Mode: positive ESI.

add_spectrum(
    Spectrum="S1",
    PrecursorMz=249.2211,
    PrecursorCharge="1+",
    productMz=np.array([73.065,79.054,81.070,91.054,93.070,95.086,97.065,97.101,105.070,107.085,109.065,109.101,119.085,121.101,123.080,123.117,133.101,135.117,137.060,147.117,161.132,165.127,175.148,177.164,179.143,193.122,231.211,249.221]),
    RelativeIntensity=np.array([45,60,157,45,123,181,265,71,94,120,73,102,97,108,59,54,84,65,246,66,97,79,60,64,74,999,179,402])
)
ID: Composition C17H29O+; not identified further. tR 12.3 min.

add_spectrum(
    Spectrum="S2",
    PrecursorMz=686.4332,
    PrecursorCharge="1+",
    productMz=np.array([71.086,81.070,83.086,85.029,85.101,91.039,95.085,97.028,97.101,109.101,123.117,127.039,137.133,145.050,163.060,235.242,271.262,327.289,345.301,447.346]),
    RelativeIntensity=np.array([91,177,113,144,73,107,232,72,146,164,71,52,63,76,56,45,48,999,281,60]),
    annotation=["C5H11+","C6H9+","C6H11+","C4H5O2+","C6H13+","C3H7O3+","C7H11+","C5H5O2+","C7H13+","C8H13+","C9H15+","C6H7O3+","C10H17+","C6H9O4+","C6H11O5+","C17H31+","C17H35O2+","C20H39O3+","C20H41O4+",""]
)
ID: Tentative composition C32H64NO14+. tR 12.7 min.

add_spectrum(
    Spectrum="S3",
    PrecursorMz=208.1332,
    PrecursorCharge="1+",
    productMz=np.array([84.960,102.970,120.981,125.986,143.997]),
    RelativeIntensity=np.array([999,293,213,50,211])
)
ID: Tentative composition C12H18NO2+. Some main peaks are unassigned, so the spectrum may be mixed. tR 15.5 min.

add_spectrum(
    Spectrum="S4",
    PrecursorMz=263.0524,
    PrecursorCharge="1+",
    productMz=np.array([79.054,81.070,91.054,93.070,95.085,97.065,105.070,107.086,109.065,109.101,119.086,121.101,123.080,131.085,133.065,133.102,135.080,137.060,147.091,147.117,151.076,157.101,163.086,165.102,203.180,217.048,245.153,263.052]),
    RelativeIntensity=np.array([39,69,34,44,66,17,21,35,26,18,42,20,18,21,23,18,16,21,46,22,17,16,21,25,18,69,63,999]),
    annotation=["C6H7+","C6H9+","C7H7+","C7H9+","C7H11+","C6H9O+","C8H9+","C8H11+","C7H9O+","","","","C8H11O+","","C9H9O+","","C9H11O+","C8H9O2+","","","C9H11O2+","","","","","C10H10NaO4+ (CH2O2 lost)","","C11H12NaO6+ precursor"]
)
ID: Tentative composition C11H12NaO6+. tR 9.6 min.

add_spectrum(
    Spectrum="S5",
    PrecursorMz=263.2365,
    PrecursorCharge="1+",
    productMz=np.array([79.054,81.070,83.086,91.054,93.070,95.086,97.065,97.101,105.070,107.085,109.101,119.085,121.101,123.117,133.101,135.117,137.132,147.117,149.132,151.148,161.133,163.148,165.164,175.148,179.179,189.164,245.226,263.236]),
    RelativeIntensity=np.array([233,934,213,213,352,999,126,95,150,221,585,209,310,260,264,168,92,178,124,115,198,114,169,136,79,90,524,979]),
    annotation=["C6H7+","C6H9+","C6H11+","C7H7+","C7H9+","C7H11+","C6H9O+","C7H13+","C8H9+","C8H11+","C8H13+","C9H11+","C9H13+","C9H15+","C10H13+","C10H15+","C10H17+","C11H15+","C11H17+","C11H19+","C12H17+","C12H19+","C12H21+ (C6H10O lost)","C13H19+ (C5H12O lost)","C13H23+ (C5H8O lost)","C14H21+ (C4H10O lost)","C18H29+ (H2O lost)","C18H31O+ precursor"]
)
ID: A weak lead: FA 18:2, C18H32O2, [M+H-H2O]+. tR 12.5 min.

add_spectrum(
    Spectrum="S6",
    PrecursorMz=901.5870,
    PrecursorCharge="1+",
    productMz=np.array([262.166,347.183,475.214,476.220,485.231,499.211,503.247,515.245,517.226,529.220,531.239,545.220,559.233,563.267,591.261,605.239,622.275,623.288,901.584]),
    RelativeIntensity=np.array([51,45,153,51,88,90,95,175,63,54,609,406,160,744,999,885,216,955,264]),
    annotation=["C12H24NO5+","","","","","","","","","","C33H31N4O3+","","C34H31N4O4+","","C35H35N4O5+","C35H33N4O6+","","C36H39N4O6+","C56H77N4O6+ precursor"]
)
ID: Ion C56H77N4O6+, likely [M+H]+ of C56H76N4O6; structure open. Likely class: Tetrapyrroles and derivatives. tR 14.2 min.

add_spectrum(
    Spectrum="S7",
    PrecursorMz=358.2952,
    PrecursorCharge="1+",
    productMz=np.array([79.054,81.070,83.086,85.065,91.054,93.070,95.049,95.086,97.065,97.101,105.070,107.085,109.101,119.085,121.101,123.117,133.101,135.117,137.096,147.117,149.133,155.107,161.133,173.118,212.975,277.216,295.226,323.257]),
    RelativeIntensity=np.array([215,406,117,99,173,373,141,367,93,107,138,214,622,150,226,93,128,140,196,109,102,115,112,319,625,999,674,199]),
    annotation=["C6H7+","C6H9+","C6H11+","C5H9O+","C7H7+","C7H9+","C6H7O+","C7H11+","C6H9O+","C7H13+","C8H9+","C8H11+","C8H13+","C9H11+","C9H13+","C9H15+","C10H13+","C10H15+","C9H13O+","C11H15+","C11H17+","C9H15O2+","C12H17+","C9H17O3+","","C18H29O2+ (C2H11NO2 lost)","C18H31O3+ (C2H9NO lost)","C20H35O3+ (H2O + NH3 lost)"]
)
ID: Tentative composition C20H40NO4+. tR 12.9 min.

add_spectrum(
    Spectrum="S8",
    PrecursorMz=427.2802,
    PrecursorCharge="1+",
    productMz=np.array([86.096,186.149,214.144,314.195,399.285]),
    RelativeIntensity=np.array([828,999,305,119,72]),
    annotation=["C5H12N+","C10H20NO2+","C11H20NO3+","C16H28NO5+","C21H39N2O5+ (CO lost)"]
)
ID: Ion C22H39N2O6+, likely [M+H]+ of C22H38N2O6; structure open. Likely class: Peptidomimetics. tR 12.2 min.
Chance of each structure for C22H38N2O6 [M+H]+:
  Angolide, CCC(C)C1N=C(O)C(C(C)C)OC(=O)C(C(C)CC)N=C(O)C(C(C)C)OC1=O 0.25
  CC(C)C1OC(=O)C(C(C)C)N(C)C(=O)C(C(C)C)OC(=O)C(C(C)C)N(C)C1=O 0.16
  something else 0.59

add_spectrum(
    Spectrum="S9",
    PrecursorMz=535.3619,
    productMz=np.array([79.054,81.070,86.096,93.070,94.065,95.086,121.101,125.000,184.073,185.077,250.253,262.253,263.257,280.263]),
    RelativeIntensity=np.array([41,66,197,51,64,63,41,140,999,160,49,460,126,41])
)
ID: By mass alone: 95.086 C7H11+, 94.065 C6H8N+, 93.070 C7H9+, 86.096 C5H12N+, 81.070 C6H9+. No formula scored well. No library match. tR 12.4 min.

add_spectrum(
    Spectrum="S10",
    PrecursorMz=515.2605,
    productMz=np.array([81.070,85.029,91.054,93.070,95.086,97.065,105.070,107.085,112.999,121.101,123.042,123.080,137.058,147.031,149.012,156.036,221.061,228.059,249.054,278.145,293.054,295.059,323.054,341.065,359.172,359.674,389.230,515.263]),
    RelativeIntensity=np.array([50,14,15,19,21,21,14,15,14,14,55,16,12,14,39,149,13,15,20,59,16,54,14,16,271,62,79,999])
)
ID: By mass alone: 123.080 C8H11O+, 121.101 C9H13+, 107.085 C8H11+, 105.070 C8H9+, 97.065 C6H9O+, 95.086 C7H11+, 93.070 C7H9+, 91.054 C7H7+, 85.029 C4H5O2+, 81.070 C6H9+. No formula scored well. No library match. tR 11.6 min.

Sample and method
Species: Solanum lycopersicum
Mass spectrometer: Q Exactive
Study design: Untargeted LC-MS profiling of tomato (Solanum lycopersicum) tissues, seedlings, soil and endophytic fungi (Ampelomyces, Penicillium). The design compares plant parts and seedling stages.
Time: 3 days post planting
Extract: methanol-water (1:1)
Method: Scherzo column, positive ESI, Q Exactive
Material: Seedling
Title: Tomato Endophyte Positive Mode
Keywords: Tomato, Endophyte
